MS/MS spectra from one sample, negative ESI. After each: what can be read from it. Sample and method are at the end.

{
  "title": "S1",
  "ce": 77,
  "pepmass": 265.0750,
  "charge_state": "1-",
  "peakList": [[216.896, 171], [181.329, 213], [161.455, 172], [59.014, 999, "C2H3O2-"]]
}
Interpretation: Composition C10H17O6S-; not identified further. This scan alone may not settle the call. Confidence 0.92. RT 11.7 min.

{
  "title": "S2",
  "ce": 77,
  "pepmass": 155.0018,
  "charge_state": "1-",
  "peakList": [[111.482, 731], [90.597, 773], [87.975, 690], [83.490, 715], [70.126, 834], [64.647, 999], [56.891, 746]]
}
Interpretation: Best ion formula, uncertain: C3H7O5S-. This scan alone may not settle the call. Much of the strong signal is not assigned to this ion. RT 11.7 min.

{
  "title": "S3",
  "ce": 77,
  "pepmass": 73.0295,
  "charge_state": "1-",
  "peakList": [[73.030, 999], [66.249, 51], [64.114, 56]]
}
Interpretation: Composition C3H5O2-; not identified further. This scan alone may not settle the call. RT 11.7 min.

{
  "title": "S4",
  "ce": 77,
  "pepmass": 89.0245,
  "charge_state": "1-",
  "peakList": [[89.024, 999, "C3H5O3- precursor"], [76.152, 92], [43.019, 465, "C2H3O- (loss of CH2O2)"]]
}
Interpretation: Composition C3H5O3-; not identified further. This scan alone may not settle the call. Confidence 0.98. RT 11.7 min.

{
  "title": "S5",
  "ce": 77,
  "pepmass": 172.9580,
  "peakList": [[154.947, 999, "C2H3O4S2- (loss of H2O)"], [76.970, 203, "CHO2S- (loss of CH4O3S)"], [67.814, 100], [60.983, 106], [51.752, 115]]
}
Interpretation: Best ion formula, uncertain: C2H5O5S2-. This scan alone may not settle the call. Confidence 0.70. RT 11.7 min.

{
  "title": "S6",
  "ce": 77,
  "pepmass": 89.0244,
  "peakList": [[89.024, 999, "C3H5O3- precursor"], [78.492, 79], [58.342, 102], [43.019, 247, "C2H3O- (loss of CH2O2)"], [41.003, 119, "C2HO- (loss of CH4O2)"], [40.501, 108]]
}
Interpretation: Composition C3H5O3-; not identified further. Confidence 1.00. RT 11.8 min.

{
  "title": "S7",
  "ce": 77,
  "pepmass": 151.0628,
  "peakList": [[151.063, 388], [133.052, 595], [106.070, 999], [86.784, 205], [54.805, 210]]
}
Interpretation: Best ion formula, uncertain: C6H7N4O-. This scan alone may not settle the call. Much of the strong signal is not assigned to this ion. RT 11.7 min.

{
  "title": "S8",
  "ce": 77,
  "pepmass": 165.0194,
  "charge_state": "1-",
  "peakList": [[151.069, 151], [121.030, 999, "C7H5O2- (loss of CO2)"], [108.501, 157], [99.849, 167], [46.701, 150]]
}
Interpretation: C8H5O4-; most likely C8H6O4 as [M-H]-. No structure assigned. This scan alone may not settle the call. Confidence 0.87. RT 11.7 min.

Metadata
Sample origin: Escherichia coli
Instrument: Thermo Orbitrap Exploris 240
This injection: strain: clinical isolate; material: bacterial cell pellet; time: 2 h; dose: 4x MIC
Project: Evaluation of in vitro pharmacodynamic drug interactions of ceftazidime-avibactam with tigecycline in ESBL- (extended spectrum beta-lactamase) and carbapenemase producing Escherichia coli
